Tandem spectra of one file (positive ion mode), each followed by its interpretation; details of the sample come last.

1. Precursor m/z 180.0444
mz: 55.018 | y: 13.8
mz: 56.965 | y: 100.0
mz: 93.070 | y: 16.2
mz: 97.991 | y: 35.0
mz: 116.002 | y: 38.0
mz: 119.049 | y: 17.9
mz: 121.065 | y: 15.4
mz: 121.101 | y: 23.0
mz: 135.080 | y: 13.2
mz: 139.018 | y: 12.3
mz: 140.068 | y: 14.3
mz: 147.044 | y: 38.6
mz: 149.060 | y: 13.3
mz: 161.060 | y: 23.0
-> Reads as calcium adduct ion (CaC6H10N3O+). This scan alone may not settle the call. tR 4.4 min.

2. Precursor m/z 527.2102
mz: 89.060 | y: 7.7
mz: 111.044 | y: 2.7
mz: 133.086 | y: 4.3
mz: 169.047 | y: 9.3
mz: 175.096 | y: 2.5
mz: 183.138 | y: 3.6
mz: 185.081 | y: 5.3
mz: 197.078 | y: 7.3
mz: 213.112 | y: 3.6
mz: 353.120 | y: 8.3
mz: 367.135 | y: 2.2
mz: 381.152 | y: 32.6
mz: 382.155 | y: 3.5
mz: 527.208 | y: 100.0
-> Ion formula probably C23H36NaO12+. tR 4.4 min.
Assigned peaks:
m/z 89.060 C4H9O2+
m/z 111.044 C6H7O2+
m/z 133.086 C6H13O3+
m/z 169.047 C6H10NaO4+
m/z 175.096 C8H15O4+
m/z 183.138 C11H19O2+
m/z 185.081 C9H13O4+
m/z 197.078 C8H14NaO4+
m/z 213.112 C11H17O4+
m/z 353.120 C15H22NaO8+
m/z 367.135 C16H24NaO8+
m/z 381.152 C17H26NaO8+
m/z 527.208 precursor

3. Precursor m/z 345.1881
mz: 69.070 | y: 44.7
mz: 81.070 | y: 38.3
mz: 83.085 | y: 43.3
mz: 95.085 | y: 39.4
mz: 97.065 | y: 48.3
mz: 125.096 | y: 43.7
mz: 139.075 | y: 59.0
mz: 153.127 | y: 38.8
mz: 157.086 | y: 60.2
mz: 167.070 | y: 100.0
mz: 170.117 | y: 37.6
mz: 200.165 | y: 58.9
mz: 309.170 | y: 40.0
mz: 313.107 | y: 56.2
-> Ion formula probably C17H29O7+. tR 4.4 min.
Assigned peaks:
m/z 69.070 C5H9+
m/z 81.070 C6H9+
m/z 83.085 C6H11+
m/z 95.085 C7H11+
m/z 97.065 C6H9O+
m/z 125.096 C8H13O+
m/z 139.075 C8H11O2+
m/z 153.127 C10H17O+
m/z 157.086 C8H13O3+
m/z 167.070 C9H11O3+
m/z 309.170 C17H25O5+

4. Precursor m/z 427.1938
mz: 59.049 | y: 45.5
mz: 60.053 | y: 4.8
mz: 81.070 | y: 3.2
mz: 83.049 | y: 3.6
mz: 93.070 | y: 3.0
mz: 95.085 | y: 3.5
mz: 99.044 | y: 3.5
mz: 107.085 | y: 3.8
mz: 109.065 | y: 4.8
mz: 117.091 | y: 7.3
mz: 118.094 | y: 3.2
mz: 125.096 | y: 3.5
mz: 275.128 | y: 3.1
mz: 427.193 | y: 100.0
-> Ion formula probably C19H32NaO9+. The call may need more than this one scan. tR 4.5 min.
Assigned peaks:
m/z 59.049 C3H7O+
m/z 81.070 C6H9+
m/z 83.049 C5H7O+
m/z 93.070 C7H9+
m/z 95.085 C7H11+
m/z 99.044 C5H7O2+
m/z 107.085 C8H11+
m/z 109.065 C7H9O+
m/z 117.091 C6H13O2+
m/z 125.096 C8H13O+
m/z 275.128 C16H19O4+
m/z 427.193 precursor

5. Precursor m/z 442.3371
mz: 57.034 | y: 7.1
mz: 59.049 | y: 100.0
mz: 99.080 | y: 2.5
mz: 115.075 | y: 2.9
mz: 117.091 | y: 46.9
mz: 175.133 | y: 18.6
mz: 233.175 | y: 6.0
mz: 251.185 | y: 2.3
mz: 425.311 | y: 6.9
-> Likely PPG (7), CC(O)COC(C)COC(C)COC(C)COC(C)COC(C)COC(C)CO (C21H44O8, [M+NH4]+). Likely class: Organooxygen compounds. tR 4.5 min.
Structure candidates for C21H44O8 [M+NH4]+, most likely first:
PPG (7), CC(O)COC(C)COC(C)COC(C)COC(C)COC(C)COC(C)CO, p=0.86
CC(O)COCC(C)OCC(C)OCC(C)OCC(C)OCC(C)OCC(C)O, p=0.03
other, p=0.11
Assigned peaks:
m/z 57.034 C3H5O+
m/z 59.049 C3H7O+
m/z 117.091 C6H13O2+
m/z 175.133 C9H19O3+
m/z 233.175 C12H25O4+
m/z 425.311 C21H45O8+

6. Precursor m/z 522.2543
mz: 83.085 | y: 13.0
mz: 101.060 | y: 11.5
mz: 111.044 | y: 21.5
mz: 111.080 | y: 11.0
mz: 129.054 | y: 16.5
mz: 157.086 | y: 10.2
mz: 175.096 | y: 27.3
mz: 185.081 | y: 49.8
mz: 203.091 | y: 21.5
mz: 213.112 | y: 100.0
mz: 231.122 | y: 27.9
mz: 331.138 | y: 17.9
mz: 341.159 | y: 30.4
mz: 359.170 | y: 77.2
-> Ion formula probably C23H40NO12+. tR 4.5 min.
Assigned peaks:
m/z 83.085 C6H11+
m/z 101.060 C5H9O2+
m/z 111.044 C6H7O2+
m/z 111.080 C7H11O+
m/z 129.054 C6H9O3+
m/z 157.086 C8H13O3+
m/z 175.096 C8H15O4+
m/z 185.081 C9H13O4+
m/z 203.091 C9H15O5+
m/z 213.112 C11H17O4+
m/z 231.122 C11H19O5+
m/z 331.138 C15H23O8+
m/z 341.159 C17H25O7+
m/z 359.170 C17H27O8+

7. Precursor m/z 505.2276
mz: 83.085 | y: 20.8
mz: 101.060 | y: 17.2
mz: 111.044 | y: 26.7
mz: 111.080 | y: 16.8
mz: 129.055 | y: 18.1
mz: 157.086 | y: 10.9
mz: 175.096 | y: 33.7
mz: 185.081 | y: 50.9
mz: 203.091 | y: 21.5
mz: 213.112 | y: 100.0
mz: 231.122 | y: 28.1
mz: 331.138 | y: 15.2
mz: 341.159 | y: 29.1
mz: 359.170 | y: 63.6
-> Ion formula probably C23H37O12+. tR 4.5 min.
Assigned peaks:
m/z 83.085 C6H11+
m/z 101.060 C5H9O2+
m/z 111.044 C6H7O2+
m/z 111.080 C7H11O+
m/z 129.055 C6H9O3+
m/z 157.086 C8H13O3+
m/z 175.096 C8H15O4+
m/z 185.081 C9H13O4+
m/z 203.091 C9H15O5+
m/z 213.112 C11H17O4+
m/z 231.122 C11H19O5+
m/z 331.138 C15H23O8+
m/z 341.159 C17H25O7+
m/z 359.170 C17H27O8+

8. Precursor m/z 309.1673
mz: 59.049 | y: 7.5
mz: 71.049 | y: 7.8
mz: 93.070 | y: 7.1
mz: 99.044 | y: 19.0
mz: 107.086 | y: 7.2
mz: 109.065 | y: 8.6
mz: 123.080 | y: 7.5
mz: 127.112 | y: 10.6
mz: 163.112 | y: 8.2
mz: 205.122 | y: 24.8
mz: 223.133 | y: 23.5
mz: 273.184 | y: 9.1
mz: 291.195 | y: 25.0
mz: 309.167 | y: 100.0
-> Ion formula probably C15H26NaO5+. Another ion of the same compound would help confirm this. tR 4.5 min.
Assigned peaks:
m/z 59.049 C3H7O+
m/z 71.049 C4H7O+
m/z 93.070 C7H9+
m/z 99.044 C5H7O2+
m/z 107.086 C8H11+
m/z 109.065 C7H9O+
m/z 123.080 C8H11O+
m/z 127.112 C8H15O+
m/z 163.112 C11H15O+
m/z 205.122 C13H17O2+
m/z 223.133 C13H19O3+
m/z 309.167 precursor

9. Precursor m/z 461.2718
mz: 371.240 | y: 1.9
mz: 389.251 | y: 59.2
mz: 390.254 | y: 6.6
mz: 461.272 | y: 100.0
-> Likely formula C21H42O9 ([M+Na]+, ion C21H42NaO9+). tR 4.5 min.
Structure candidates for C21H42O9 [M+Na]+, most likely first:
CC(O)COC(C)COC(C)COC(C)COC(C)COC(C)COCCC(=O)O, p=0.24
CC(O)COC(C)COC(C)COC(C)COC(C)COC(C)COC(C)C(=O)O (in silico), p=0.11
other, p=0.65
Assigned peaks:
m/z 389.251 C18H38NaO7+
m/z 461.272 precursor

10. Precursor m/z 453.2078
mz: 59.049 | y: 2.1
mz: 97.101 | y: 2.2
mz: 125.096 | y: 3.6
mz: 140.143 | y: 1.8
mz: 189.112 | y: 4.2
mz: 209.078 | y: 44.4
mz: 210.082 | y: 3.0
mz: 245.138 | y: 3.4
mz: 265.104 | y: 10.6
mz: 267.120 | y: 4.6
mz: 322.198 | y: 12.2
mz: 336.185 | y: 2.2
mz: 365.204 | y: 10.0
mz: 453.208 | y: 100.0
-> Likely formula C21H34O9 ([M+Na]+, ion C21H34NaO9+). tR 4.5 min.
Assigned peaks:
m/z 59.049 C3H7O+
m/z 97.101 C7H13+
m/z 125.096 C8H13O+
m/z 189.112 C9H17O4+
m/z 209.078 C9H14NaO4+
m/z 245.138 C12H21O5+
m/z 265.104 C12H18NaO5+
m/z 267.120 C12H20NaO5+
m/z 453.208 precursor

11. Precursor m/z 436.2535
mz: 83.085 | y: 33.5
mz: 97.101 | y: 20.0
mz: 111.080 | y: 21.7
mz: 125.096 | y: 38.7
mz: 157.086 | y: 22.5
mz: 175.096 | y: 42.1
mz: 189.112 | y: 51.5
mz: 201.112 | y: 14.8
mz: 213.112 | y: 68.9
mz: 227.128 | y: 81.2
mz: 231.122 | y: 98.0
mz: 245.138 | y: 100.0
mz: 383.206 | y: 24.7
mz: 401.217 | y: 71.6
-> Ion formula probably C20H38NO9+. tR 4.5 min.
Assigned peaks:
m/z 83.085 C6H11+
m/z 97.101 C7H13+
m/z 111.080 C7H11O+
m/z 125.096 C8H13O+
m/z 157.086 C8H13O3+
m/z 175.096 C8H15O4+
m/z 189.112 C9H17O4+
m/z 201.112 C10H17O4+
m/z 213.112 C11H17O4+
m/z 227.128 C12H19O4+
m/z 231.122 C11H19O5+
m/z 245.138 C12H21O5+
m/z 383.206 C20H31O7+
m/z 401.217 C20H33O8+

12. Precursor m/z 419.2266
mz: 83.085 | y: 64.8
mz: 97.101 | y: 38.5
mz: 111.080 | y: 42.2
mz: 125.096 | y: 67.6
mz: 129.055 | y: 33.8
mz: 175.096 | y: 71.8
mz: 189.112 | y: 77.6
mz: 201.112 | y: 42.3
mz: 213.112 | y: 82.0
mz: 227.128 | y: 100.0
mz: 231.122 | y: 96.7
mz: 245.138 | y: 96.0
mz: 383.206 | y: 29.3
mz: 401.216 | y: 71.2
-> Ion formula probably C20H35O9+. tR 4.5 min.
Assigned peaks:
m/z 83.085 C6H11+
m/z 97.101 C7H13+
m/z 111.080 C7H11O+
m/z 125.096 C8H13O+
m/z 129.055 C6H9O3+
m/z 175.096 C8H15O4+
m/z 189.112 C9H17O4+
m/z 201.112 C10H17O4+
m/z 213.112 C11H17O4+
m/z 227.128 C12H19O4+
m/z 231.122 C11H19O5+
m/z 245.138 C12H21O5+
m/z 383.206 C20H31O7+
m/z 401.216 C20H33O8+

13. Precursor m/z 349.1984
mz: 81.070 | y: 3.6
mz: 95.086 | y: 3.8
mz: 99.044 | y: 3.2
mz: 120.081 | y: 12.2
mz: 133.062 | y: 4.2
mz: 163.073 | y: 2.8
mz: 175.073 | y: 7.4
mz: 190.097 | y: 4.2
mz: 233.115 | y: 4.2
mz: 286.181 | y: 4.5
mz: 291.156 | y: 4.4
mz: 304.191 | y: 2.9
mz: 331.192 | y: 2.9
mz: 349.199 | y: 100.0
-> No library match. No formula scored well. Small ions: 120.081 C8H10N+, 99.044 C5H7O2+, 95.086 C7H11+, 81.070 C6H9+. Possible markers: 120.081 (phenylalanine immonium). tR 4.6 min.

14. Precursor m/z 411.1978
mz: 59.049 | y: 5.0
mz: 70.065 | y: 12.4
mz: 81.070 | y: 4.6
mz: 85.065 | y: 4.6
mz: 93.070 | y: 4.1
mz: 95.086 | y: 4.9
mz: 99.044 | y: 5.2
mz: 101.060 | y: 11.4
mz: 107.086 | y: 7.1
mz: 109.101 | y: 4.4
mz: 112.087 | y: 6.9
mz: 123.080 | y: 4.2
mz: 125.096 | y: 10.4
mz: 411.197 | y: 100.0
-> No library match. Candidate ion formulas, none certain: C17H27N6O6+ (100% of fragment height); C16H31N2O10+ (94% of fragment height). Small ions: 125.096 C8H13O+, 123.080 C8H11O+, 112.087 C5H10N3+, 109.101 C8H13+, 107.086 C8H11+, 101.060 C5H9O2+, 99.044 C5H7O2+, 95.086 C7H11+, 93.070 C7H9+, 85.065 C5H9O+, 81.070 C6H9+, 70.065 C4H8N+, 59.049 C3H7O+. Possible markers: 70.065 (proline immonium). tR 4.6 min.

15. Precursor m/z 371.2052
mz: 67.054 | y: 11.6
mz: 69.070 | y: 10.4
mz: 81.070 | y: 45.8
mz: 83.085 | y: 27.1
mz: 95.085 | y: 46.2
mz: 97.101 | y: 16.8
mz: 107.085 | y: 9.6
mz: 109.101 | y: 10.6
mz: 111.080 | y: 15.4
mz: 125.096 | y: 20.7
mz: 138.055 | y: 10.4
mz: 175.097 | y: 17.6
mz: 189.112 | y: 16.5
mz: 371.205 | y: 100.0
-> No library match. Candidate ion formulas, none certain: C19H31O7+ (96% of fragment height). Assuming C19H31O7+: fragment formulas: 189.112 C9H17O4+, 175.097 C8H15O4+, 125.096 C8H13O+, 111.080 C7H11O+, 109.101 C8H13+, 107.085 C8H11+, 97.101 C7H13+, 95.085 C7H11+, 83.085 C6H11+, 81.070 C6H9+, 69.070 C5H9+, 67.054 C5H7+. tR 4.6 min.

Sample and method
Source given for the study: built environment
Instrument: Q Exactive
Setting: research building
Extract: 50% ethanol
Surface location: stair_handrail
Material: metal surface swab
Method: C18 positive ESI Q Exactive Plus
Project: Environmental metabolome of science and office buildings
